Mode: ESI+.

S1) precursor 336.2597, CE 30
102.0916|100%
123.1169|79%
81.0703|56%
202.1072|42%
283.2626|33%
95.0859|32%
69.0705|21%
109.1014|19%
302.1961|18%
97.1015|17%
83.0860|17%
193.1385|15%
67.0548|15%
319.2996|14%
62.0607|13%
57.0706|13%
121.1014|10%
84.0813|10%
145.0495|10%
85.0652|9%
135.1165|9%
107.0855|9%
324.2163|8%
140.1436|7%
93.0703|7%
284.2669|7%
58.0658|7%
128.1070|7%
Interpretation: By mass alone: 135.1165 C10H15+, 128.1070 C7H14NO+, 123.1169 C9H15+, 121.1014 C9H13+, 109.1014 C8H13+, 107.0855 C8H11+, 102.0916 C5H12NO+, 97.1015 C7H13+, 95.0859 C7H11+, 93.0703 C7H9+, 85.0652 C5H9O+, 84.0813 C5H10N+, 83.0860 C6H11+, 81.0703 C6H9+, 69.0705 C5H9+, 67.0548 C5H7+, 62.0607 C2H8NO+, 58.0658 C3H8N+. The spectrum may be mixed. tR 779 s.

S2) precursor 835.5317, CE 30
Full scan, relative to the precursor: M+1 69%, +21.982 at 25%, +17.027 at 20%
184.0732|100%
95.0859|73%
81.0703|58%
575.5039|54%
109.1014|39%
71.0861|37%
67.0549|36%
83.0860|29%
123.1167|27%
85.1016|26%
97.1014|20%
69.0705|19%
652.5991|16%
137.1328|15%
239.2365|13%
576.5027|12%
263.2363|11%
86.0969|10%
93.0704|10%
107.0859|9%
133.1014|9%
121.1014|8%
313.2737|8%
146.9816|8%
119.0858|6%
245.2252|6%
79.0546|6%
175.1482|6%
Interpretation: By mass alone: 137.1328 C10H17+, 133.1014 C10H13+, 123.1167 C9H15+, 121.1014 C9H13+, 119.0858 C9H11+, 109.1014 C8H13+, 107.0859 C8H11+, 97.1014 C7H13+, 95.0859 C7H11+, 93.0704 C7H9+, 86.0969 C5H12N+, 85.1016 C6H13+, 83.0860 C6H11+, 81.0703 C6H9+, 79.0546 C6H7+, 71.0861 C5H11+, 69.0705 C5H9+, 67.0549 C5H7+. tR 784 s.

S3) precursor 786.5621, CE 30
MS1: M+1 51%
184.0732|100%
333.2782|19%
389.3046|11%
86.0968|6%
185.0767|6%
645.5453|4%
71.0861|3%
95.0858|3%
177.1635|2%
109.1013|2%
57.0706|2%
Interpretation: Likely the lipid PE 38:3;O (C43H80NO9P, [M+H]+). Estimated probability 0.80. tR 786 s.
Annotated peaks: 389.3046 C25H41O3+; 333.2782 C22H37O2+; 184.0732 C5H15NO4P+; 86.0968 C5H12N+

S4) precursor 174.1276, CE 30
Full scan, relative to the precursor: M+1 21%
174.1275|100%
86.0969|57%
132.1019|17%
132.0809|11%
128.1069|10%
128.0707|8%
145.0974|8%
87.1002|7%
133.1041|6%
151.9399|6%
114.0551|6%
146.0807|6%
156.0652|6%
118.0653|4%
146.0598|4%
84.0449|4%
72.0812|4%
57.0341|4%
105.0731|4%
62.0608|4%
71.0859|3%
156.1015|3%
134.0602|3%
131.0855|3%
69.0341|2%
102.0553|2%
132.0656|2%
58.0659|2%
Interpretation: Tentative composition C12H16N+. Estimated probability 0.56. tR 788 s.
Chance of each structure for C12H15N [M+H]+: 3-(2-methylpropyl)-1H-indole, CC(C)Cc1c[nH]c2ccccc12, p=0.13; 3-butyl-1H-indole, CCCCc1c[nH]c2ccccc12, p=0.06; something else, p=0.81
Annotated peaks: 174.1275 C12H16N+ precursor; 132.0809 C9H10N+ (loss of C3H6); 131.0855 C10H11+ (loss of C2H5N); 118.0653 C8H8N+ (loss of C4H8); 86.0969 C5H12N+ (loss of C7H4); 72.0812 C4H10N+ (loss of C8H6); 71.0859 C5H11+ (loss of C7H5N)

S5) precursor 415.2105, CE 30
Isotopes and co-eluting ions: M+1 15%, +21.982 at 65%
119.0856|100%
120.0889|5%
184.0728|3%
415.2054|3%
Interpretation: Tentative composition C24H31O6+. Estimated probability 0.83. tR 791 s.
Chance of each structure for C24H30O6 [M+H]+: Austinoneol, C=C1C2(C)CC3=C(C)C4(C=CC(=O)OC4(C)C)CCC3(C)C1(C(=O)OC)C(=O)C2O, p=0.28; something else, p=0.72
Annotated peaks: 119.0856 C9H11+

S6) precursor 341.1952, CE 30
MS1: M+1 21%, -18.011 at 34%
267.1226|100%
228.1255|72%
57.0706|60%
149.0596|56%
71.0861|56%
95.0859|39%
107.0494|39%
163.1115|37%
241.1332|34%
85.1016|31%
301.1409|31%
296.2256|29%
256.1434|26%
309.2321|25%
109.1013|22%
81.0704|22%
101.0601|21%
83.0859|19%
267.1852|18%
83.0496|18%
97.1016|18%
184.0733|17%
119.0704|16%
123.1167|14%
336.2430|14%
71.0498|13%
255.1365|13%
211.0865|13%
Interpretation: Ion C18H29O6+, likely [M+H]+ of C18H28O6; structure open. Estimated probability 0.84. tR 799 s.
Chance of each structure for C18H28O6 [M+H]+: CC(C)(C)c1cc(CCC(=O)OCC(CO)(CO)CO)ccc1O (in silico), p=0.21; something else, p=0.79
Annotated peaks: 267.1226 C14H19O5+ (loss of C4H10O); 184.0733 C9H12O4+•; 163.1115 C11H15O+ (loss of C7H14O5); 149.0596 C9H9O2+ (loss of C9H20O4); 123.1167 C9H15+; 119.0704 C5H11O3+; 109.1013 C8H13+; 107.0494 C7H7O+; 101.0601 C5H9O2+; 97.1016 C7H13+; 95.0859 C7H11+; 85.1016 C6H13+; 83.0859 C6H11+; 83.0496 C5H7O+; 81.0704 C6H9+; 71.0861 C5H11+; 71.0498 C4H7O+; 57.0706 C4H9+

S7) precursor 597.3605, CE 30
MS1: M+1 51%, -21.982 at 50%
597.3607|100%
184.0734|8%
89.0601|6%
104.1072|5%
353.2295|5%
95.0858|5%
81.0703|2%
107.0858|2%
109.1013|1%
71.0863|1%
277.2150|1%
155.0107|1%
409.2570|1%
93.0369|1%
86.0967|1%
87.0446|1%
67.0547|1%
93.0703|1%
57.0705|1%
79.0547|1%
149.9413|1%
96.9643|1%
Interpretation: Formula candidates: C31H50N4NaO6+ (score 0.10, explains 89%). By mass alone: 109.1013 C8H13+, 107.0858 C8H11+, 104.1072 C5H14NO+, 95.0858 C7H11+, 93.0703 C7H9+, 89.0601 C4H9O2+, 87.0446 C4H7O2+, 86.0967 C5H12N+, 81.0703 C6H9+, 79.0547 C6H7+, 67.0547 C5H7+, 57.0705 C4H9+. tR 800 s.

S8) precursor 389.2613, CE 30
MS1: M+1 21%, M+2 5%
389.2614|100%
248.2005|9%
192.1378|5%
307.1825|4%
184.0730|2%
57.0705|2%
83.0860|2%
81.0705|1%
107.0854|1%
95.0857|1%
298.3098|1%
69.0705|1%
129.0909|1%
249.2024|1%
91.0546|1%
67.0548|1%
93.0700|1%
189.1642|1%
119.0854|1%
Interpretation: By mass alone: 129.0909 C7H13O2+, 119.0854 C9H11+, 107.0854 C8H11+, 95.0857 C7H11+, 93.0700 C7H9+, 91.0546 C7H7+, 83.0860 C6H11+, 81.0705 C6H9+, 69.0705 C5H9+, 67.0548 C5H7+, 57.0705 C4H9+. tR 801 s.

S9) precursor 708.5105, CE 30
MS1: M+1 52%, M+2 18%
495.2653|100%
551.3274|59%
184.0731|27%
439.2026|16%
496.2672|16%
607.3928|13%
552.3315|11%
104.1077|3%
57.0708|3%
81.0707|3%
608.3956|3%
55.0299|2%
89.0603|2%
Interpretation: Formula candidates: C44H71NO4P+ (score 0.23, explains 64%). tR 802 s.

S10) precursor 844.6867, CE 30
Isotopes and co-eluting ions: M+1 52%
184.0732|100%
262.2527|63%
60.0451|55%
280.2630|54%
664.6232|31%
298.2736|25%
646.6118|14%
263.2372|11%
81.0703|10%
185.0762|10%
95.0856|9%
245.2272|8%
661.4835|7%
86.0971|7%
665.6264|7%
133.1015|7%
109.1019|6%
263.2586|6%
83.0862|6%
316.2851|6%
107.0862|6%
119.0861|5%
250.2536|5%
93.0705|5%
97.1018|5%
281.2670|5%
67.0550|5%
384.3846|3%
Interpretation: By mass alone: 133.1015 C10H13+, 119.0861 C9H11+, 109.1019 C8H13+, 107.0862 C8H11+, 97.1018 C7H13+, 95.0856 C7H11+, 93.0705 C7H9+, 86.0971 C5H12N+, 83.0862 C6H11+, 81.0703 C6H9+. tR 806 s.

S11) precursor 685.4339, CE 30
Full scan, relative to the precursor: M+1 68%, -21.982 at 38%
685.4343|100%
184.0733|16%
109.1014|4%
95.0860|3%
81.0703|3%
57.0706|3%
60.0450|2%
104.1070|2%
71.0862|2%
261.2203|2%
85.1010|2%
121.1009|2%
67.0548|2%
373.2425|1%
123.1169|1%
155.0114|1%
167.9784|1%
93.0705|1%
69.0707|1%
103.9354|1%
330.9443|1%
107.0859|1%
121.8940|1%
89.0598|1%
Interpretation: By mass alone: 123.1169 C9H15+, 121.1009 C9H13+, 109.1014 C8H13+, 107.0859 C8H11+, 104.1070 C5H14NO+, 95.0860 C7H11+, 93.0705 C7H9+, 89.0598 C4H9O2+, 85.1010 C6H13+, 81.0703 C6H9+, 71.0862 C5H11+, 67.0548 C5H7+, 60.0450 C2H6NO+, 57.0706 C4H9+. tR 809 s.

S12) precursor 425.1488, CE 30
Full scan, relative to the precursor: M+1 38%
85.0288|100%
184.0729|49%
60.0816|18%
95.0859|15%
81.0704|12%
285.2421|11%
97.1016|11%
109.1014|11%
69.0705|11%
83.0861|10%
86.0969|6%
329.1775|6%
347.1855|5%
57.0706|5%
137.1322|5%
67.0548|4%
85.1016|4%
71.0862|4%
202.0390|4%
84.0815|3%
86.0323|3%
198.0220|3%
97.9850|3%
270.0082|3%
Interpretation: Formula candidates: C26H21N2O4+ (score 0.50, explains 76%); C18H25N4O6S+ (score 0.08, explains 82%). By mass alone: 109.1014 C8H13+, 97.1016 C7H13+, 95.0859 C7H11+, 86.0969 C5H12N+, 85.0288 C4H5O2+, 83.0861 C6H11+, 81.0704 C6H9+, 69.0705 C5H9+. tR 810 s.

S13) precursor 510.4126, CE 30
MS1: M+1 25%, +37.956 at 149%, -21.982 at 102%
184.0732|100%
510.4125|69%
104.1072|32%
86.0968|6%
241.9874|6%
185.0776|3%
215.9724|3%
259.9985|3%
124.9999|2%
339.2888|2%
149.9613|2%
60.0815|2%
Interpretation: Formula candidates: C28H57NNaO5+ (score 0.08, explains 59%). By mass alone: 104.1072 C5H14NO+, 86.0968 C5H12N+. tR 814 s.

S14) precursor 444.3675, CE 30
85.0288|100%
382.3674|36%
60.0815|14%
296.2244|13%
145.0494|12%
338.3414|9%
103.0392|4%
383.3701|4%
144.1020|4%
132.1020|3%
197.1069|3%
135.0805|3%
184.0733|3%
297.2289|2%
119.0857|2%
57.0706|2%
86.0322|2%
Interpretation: Likely the lipid CAR 18:0;O (C25H49NO5, [M+H]+). Estimated probability 0.81. The spectrum may be mixed. tR 816 s.
Annotated peaks: 382.3674 C24H48NO2+ (loss of CH2O3); 338.3414 C22H44NO+ (loss of C3H6O4); 145.0494 C6H9O4+; 103.0392 C4H7O3+; 85.0288 C4H5O2+; 60.0815 C3H10N+

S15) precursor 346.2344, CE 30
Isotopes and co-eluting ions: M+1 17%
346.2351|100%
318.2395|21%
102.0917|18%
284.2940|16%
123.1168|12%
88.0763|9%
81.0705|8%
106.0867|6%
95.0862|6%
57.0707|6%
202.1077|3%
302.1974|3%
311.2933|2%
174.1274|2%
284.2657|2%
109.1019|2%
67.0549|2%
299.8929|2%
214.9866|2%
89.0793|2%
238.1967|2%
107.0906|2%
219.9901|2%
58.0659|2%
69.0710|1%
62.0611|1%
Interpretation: Precursor loses CO to 318.2395. By mass alone: 123.1168 C9H15+, 109.1019 C8H13+, 106.0867 C4H12NO2+, 102.0917 C5H12NO+, 95.0862 C7H11+, 88.0763 C4H10NO+, 81.0705 C6H9+, 67.0549 C5H7+. tR 816 s.

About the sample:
Species: Mus musculus
MS platform: Thermo Q Exactive Orbitrap
Study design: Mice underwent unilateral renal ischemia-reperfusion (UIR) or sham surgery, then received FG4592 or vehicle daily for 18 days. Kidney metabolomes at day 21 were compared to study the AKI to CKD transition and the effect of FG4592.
Method: positive mode
Material: kidney
Treatment: unilateral ischemia-reperfusion (UIR)
Time: day 21 after surgery
Strain: C57BL/6
Data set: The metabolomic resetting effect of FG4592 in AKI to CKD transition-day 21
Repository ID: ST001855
